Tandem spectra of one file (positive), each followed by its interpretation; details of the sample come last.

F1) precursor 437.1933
57.071 28 C4H9+
59.061 100
71.086 88 C5H11+
72.090 6
73.029 5 C3H5O2+
85.102 47 C6H13+
87.045 18 C4H7O2+
88.113 9
89.060 87
91.055 5 C7H7+
91.932 23
93.070 19 C7H9+
93.102 5
99.045 5 C5H7O2+
102.128 89
121.065 62 C8H9O+
133.086 37
165.092 18 C10H13O2+
177.112 7
291.232 5
437.193 28 precursor
Annotation: Ion formula probably C24H30NaO6+. This scan alone may not settle the call. It comes off at 184 s.

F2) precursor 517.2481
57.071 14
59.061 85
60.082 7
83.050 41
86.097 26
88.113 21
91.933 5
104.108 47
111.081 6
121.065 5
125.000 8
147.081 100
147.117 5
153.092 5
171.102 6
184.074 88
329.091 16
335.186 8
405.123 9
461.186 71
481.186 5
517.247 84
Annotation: Precursor loses C4H8 to 461.186. Fragments with one fitting formula: 104.108 C5H14NO+, 88.113 C5H14N+, 86.097 C5H12N+, 60.082 C3H10N+, 59.061 C2H7N2+, 57.071 C4H9+. Commonly read as 104.108 (choline), though other structures fit. It comes off at 177 s.

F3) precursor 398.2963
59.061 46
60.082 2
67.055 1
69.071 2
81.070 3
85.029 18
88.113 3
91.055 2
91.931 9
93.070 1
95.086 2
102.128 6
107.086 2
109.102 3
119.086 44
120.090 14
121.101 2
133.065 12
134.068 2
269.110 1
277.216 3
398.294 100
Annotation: Fragments with one fitting formula: 119.086 C9H11+, 109.102 C8H13+, 102.128 C6H16N+, 88.113 C5H14N+, 85.029 C4H5O2+, 81.070 C6H9+, 69.071 C5H9+, 59.061 C2H7N2+. Commonly read as 85.029 (the acylcarnitine marker), though other structures fit. It comes off at 182 s.

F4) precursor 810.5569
57.071 13 C4H9+
71.086 40 C5H11+
85.102 22 C6H13+
87.045 34 C4H7O2+
89.060 100 C4H9O2+
91.055 5 C7H7+
121.065 17 C8H9O+
131.071 9 C6H11O3+
133.086 51 C6H13O3+
135.081 5 C9H11O+
147.080 9 C10H11O+
149.097 6 C10H13O+
165.092 5 C10H13O2+
175.097 7 C8H15O4+
177.113 18 C8H17O4+
184.074 12
247.206 22 C17H27O+
291.232 21 C19H31O2+
335.258 5 C21H35O3+
793.534 15 C41H77O14+ (loss of NH3)
794.530 6 C40H76NO14+ (loss of CH4)
810.560 43 precursor
Annotation: [M+NH4]+ of C41H76O14; a weak lead is CCCCCCCCCc1ccc(OCCOCCOCCOCCOCCOCCOCCOCCOCCOCCOCCOCCOCCO)cc1 or something close to it. It comes off at 183 s.
Chance of each structure for C41H76O14 [M+NH4]+: CCCCCCCCCc1ccc(OCCOCCOCCOCCOCCOCCOCCOCCOCCOCCOCCOCCOCCO)cc1: 23%; CCCCCCC(C)(C)c1ccc(OCCOCCOCCOCCOCCOCCOCCOCCOCCOCCOCCOCCOCCO)cc1: 5%; CCC(C)CCC(CC)c1ccc(OCCOCCOCCOCCOCCOCCOCCOCCOCCOCCOCCOCCOCCO)cc1: 5%; CCCCCC(C)(CC)c1ccc(OCCOCCOCCOCCOCCOCCOCCOCCOCCOCCOCCOCCOCCO)cc1: 3%; none of these: 64%

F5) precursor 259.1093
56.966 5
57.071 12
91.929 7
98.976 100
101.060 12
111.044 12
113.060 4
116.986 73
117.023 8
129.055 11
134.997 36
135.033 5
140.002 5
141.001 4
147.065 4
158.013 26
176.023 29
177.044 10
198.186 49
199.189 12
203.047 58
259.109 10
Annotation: Ion formula probably C12H20O4P+. Much of the strong signal is not assigned to this ion. It comes off at 178 s.

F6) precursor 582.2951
59.061 100
79.055 4 C6H7+
83.050 4
86.097 21 C5H12N+
88.113 45 C5H14N+
89.060 10
91.932 5
102.128 6 C6H16N+
104.108 7 C5H14NO+
109.102 4 C8H13+
116.145 4 C7H18N+
129.070 6 C10H9+
162.956 9 C2H5KO4P+
184.073 8
198.089 5
337.866 5
508.507 6
523.224 31 C25H41KO7P+ (loss of C3H9N)
525.188 6
Annotation: Ion formula probably C28H50KNO7P+. Likely class: Glycerophospholipids. This scan alone may not settle the call. It comes off at 184 s.

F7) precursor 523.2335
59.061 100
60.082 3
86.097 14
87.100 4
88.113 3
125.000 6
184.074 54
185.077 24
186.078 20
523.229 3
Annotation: Fragments with one fitting formula: 86.097 C5H12N+, 59.061 C2H7N2+. It comes off at 184 s.

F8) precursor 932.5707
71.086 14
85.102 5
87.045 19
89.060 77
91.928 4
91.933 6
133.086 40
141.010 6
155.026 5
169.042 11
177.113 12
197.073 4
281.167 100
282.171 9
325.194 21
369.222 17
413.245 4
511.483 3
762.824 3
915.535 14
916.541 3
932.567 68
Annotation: Fragments with one fitting formula: 89.060 C4H9O2+, 87.045 C4H7O2+, 71.086 C5H11+. Commonly read as 89.060 (polyethylene glycol unit), though other structures fit. It comes off at 186 s.

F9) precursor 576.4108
57.071 11 C4H9+
59.061 100
71.086 22 C5H11+
73.029 2
87.045 7 C4H7O2+
88.113 3
89.060 52 C4H9O2+
91.932 9
121.065 13 C8H9O+
133.086 35 C6H13O3+
147.081 3
163.113 2
165.092 3
177.112 9 C8H17O4+
184.073 3
221.140 3
233.191 6 C16H25O+
277.216 13 C18H29O2+
447.260 4
559.385 29 C30H55O9+ (loss of NH3)
560.387 7
576.412 21 precursor
Annotation: Composition C30H58NO9+; not identified further. It comes off at 177 s.

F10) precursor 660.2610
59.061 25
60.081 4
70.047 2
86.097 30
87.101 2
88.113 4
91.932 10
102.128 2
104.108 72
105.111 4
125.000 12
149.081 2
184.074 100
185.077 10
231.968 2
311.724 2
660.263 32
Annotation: Fragments with one fitting formula: 104.108 C5H14NO+, 86.097 C5H12N+, 59.061 C2H7N2+. Commonly read as 104.108 (choline), though other structures fit. It comes off at 173 s.

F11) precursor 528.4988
57.071 59 C4H9+
59.061 93
67.055 35 C5H7+
71.086 75 C5H11+
79.055 33 C6H7+
81.071 21 C6H9+
85.102 58 C6H13+
91.055 28 C7H7+
92.058 14
93.071 22 C7H9+
95.086 18 C7H11+
101.060 31 C5H9O2+
105.071 20 C8H9+
111.045 32 C6H7O2+
119.086 15 C9H11+
129.055 30 C6H9O3+
147.065 25 C6H11O4+
311.258 25
385.273 25
386.278 100
387.281 88
511.473 16 C32H63O4+ (loss of NH3)
Annotation: Ion C32H66NO4+, likely [M+NH4]+ of C32H62O4; structure open. Likely class: Fatty Acyls. It comes off at 177 s.
Chance of each structure for C32H62O4 [M+NH4]+: bis(11-methyldodecyl) hexanedioate, CC(C)CCCCCCCCCCOC(=O)CCCCC(=O)OCCCCCCCCCCC(C)C: 14%; ditridecyl hexanedioate, CCCCCCCCCCCCCOC(=O)CCCCC(=O)OCCCCCCCCCCCCC: 11%; none of these: 75%

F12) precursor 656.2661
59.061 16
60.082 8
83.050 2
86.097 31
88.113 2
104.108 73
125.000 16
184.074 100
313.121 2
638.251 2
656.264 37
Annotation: Fragments with one fitting formula: 104.108 C5H14NO+, 86.097 C5H12N+, 60.082 C3H10N+, 59.061 C2H7N2+. Commonly read as 104.108 (choline), though other structures fit. It comes off at 174 s.

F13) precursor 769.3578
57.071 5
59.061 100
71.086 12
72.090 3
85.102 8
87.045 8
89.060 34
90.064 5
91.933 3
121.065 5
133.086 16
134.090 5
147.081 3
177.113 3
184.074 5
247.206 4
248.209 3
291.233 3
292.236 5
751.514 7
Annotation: Fragments with one fitting formula: 89.060 C4H9O2+, 87.045 C4H7O2+, 85.102 C6H13+, 71.086 C5H11+, 59.061 C2H7N2+. Commonly read as 89.060 (polyethylene glycol unit), though other structures fit. It comes off at 183 s.

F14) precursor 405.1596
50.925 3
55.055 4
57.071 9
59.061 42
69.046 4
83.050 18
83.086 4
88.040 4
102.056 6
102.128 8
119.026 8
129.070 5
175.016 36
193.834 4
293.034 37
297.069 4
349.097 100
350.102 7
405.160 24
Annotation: Precursor loses C4H8 to 349.097. Fragments with one fitting formula: 129.070 C10H9+, 102.128 C6H16N+, 102.056 C4H8NO2+, 59.061 C2H7N2+, 57.071 C4H9+. It comes off at 174 s.

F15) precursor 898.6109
71.086 36 C5H11+
73.066 5 C4H9O+
85.102 21 C6H13+
87.045 33 C4H7O2+
89.060 100 C4H9O2+
91.055 5 C7H7+
117.092 4 C6H13O2+
121.065 13 C8H9O+
131.070 10 C6H11O3+
133.086 58 C6H13O3+
135.081 8 C9H11O+
147.081 10 C10H11O+
149.097 6 C10H13O+
165.092 5 C10H13O2+
175.097 8 C8H15O4+
177.113 13 C8H17O4+
247.206 20 C17H27O+
291.232 23 C19H31O2+
335.261 6 C21H35O3+
881.585 17 C45H85O16+ (loss of NH3)
882.590 6
898.611 63 precursor
Annotation: [M+NH4]+ of C45H84O16; a weak lead is CCCCCCCCCc1ccc(OCCOCCOCCOCCOCCOCCOCCOCCOCCOCCOCCOCCOCCOCCOCCO)cc1 or something close to it. It comes off at 181 s.
Chance of each structure for C45H84O16 [M+NH4]+: CCCCCCCCCc1ccc(OCCOCCOCCOCCOCCOCCOCCOCCOCCOCCOCCOCCOCCOCCOCCO)cc1: 39%; CCC(C)CCC(CC)c1ccc(OCCOCCOCCOCCOCCOCCOCCOCCOCCOCCOCCOCCOCCOCCOCCO)cc1: 4%; none of these: 57%

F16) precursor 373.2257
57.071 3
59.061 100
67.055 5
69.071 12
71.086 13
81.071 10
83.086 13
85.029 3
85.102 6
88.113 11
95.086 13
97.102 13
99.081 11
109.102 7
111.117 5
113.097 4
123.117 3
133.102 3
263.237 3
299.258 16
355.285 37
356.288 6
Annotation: Fragments with one fitting formula: 109.102 C8H13+, 97.102 C7H13+, 95.086 C7H11+, 88.113 C5H14N+, 85.102 C6H13+, 83.086 C6H11+, 81.071 C6H9+, 71.086 C5H11+, 69.071 C5H9+, 67.055 C5H7+, 59.061 C2H7N2+. It comes off at 180 s.

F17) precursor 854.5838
71.086 30 C5H11+
73.066 2
85.102 17 C6H13+
87.045 28 C4H7O2+
89.060 100 C4H9O2+
91.055 4 C7H7+
94.955 2
121.065 14 C8H9O+
131.071 10 C6H11O3+
133.086 47 C6H13O3+
135.081 4 C9H11O+
147.081 10 C10H11O+
149.097 5 C10H13O+
175.097 6 C8H15O4+
177.112 14 C8H17O4+
221.139 4 C10H21O5+
247.206 19 C17H27O+
291.233 16 C19H31O2+
335.258 5 C21H35O3+
837.559 13 C43H81O15+ (loss of NH3)
838.554 4 C42H80NO15+ (loss of CH4)
854.585 42 precursor
Annotation: [M+NH4]+ of C43H80O15; a weak lead is CCCCCCCCCc1ccc(OCCOCCOCCOCCOCCOCCOCCOCCOCCOCCOCCOCCOCCOCCO)cc1 or something close to it. It comes off at 182 s.
Chance of each structure for C43H80O15 [M+NH4]+: CCCCCCCCCc1ccc(OCCOCCOCCOCCOCCOCCOCCOCCOCCOCCOCCOCCOCCOCCO)cc1: 33%; CCC(C)CCC(CC)c1ccc(OCCOCCOCCOCCOCCOCCOCCOCCOCCOCCOCCOCCOCCOCCO)cc1: 6%; CCCCCCC(C)(C)c1ccc(OCCOCCOCCOCCOCCOCCOCCOCCOCCOCCOCCOCCOCCOCCO)cc1: 4%; none of these: 57%

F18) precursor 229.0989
57.071 25 C4H9+
78.995 2
84.960 25
91.055 7 C7H7+
91.933 3
95.050 34
95.086 6 C7H11+
106.066 2
109.102 3
128.020 3
146.030 9
173.036 100 C7H10O3P+ (loss of C4H8)
174.040 3
229.099 11 precursor
Annotation: Ion C11H18O3P+, likely [M+H]+ of C11H17O3P; structure open. Likely class: Benzene and substituted derivatives. It comes off at 175 s.
Chance of each structure for C11H17O3P [M+H]+: (4-tert-butylphenoxy)-methylphosphinic acid, CC(C)(C)c1ccc(OP(C)(=O)O)cc1: 10%; [butoxy(methyl)phosphoryl]oxybenzene, CCCCOP(C)(=O)Oc1ccccc1: 5%; none of these: 85%

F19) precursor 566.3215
59.061 9
67.055 11 C5H7+
71.074 6
79.055 10 C6H7+
81.071 11 C6H9+
86.097 45 C5H12N+
91.055 12 C7H7+
93.071 9 C7H9+
95.086 10 C7H11+
102.128 6 C6H16N+
104.108 7 C5H14NO+
105.070 8 C8H9+
107.086 6 C8H11+
119.086 11 C9H11+
129.055 5 C6H9O3+
133.102 6 C10H13+
146.982 100 C2H5NaO4P+
361.275 10
383.257 12
507.249 63 C25H41NaO7P+ (loss of C3H9N)
508.253 10
566.323 97 precursor
Annotation: Ion C28H50NNaO7P+, likely [M+Na]+ of C28H50NO7P; structure open. Likely class: Glycerophospholipids. It comes off at 182 s.

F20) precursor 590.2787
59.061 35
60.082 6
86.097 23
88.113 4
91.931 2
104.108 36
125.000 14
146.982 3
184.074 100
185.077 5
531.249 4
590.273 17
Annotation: Fragments with one fitting formula: 104.108 C5H14NO+, 86.097 C5H12N+, 60.082 C3H10N+, 59.061 C2H7N2+. Commonly read as 104.108 (choline), though other structures fit. It comes off at 178 s.

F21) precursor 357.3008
57.071 39 C4H9+
59.050 28 C3H7O+
59.061 48
67.055 37 C5H7+
69.071 66 C5H9+
71.086 38 C5H11+
74.097 100
81.071 66 C6H9+
83.086 59 C6H11+
95.086 64 C7H11+
97.102 44 C7H13+
103.076 69 C5H11O2+
104.079 34
105.080 27
109.102 32 C8H13+
121.102 32 C9H13+
135.117 29 C10H15+
203.047 40
247.242 40 C18H31+
265.252 66 C18H33O+ (loss of C3H8O3)
339.290 51 C21H39O3+ (loss of H2O)
357.297 42
Annotation: Composition C21H41O4+; not identified further. Likely class: Glycerolipids. It comes off at 177 s.

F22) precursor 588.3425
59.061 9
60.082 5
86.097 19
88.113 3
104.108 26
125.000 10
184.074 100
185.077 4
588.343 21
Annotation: Fragments with one fitting formula: 104.108 C5H14NO+, 86.097 C5H12N+, 60.082 C3H10N+, 59.061 C2H7N2+. Commonly read as 104.108 (choline), though other structures fit. It comes off at 183 s.

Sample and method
Organism or sample type: Homo sapiens
Mass spectrometer: Q-Exactive
Study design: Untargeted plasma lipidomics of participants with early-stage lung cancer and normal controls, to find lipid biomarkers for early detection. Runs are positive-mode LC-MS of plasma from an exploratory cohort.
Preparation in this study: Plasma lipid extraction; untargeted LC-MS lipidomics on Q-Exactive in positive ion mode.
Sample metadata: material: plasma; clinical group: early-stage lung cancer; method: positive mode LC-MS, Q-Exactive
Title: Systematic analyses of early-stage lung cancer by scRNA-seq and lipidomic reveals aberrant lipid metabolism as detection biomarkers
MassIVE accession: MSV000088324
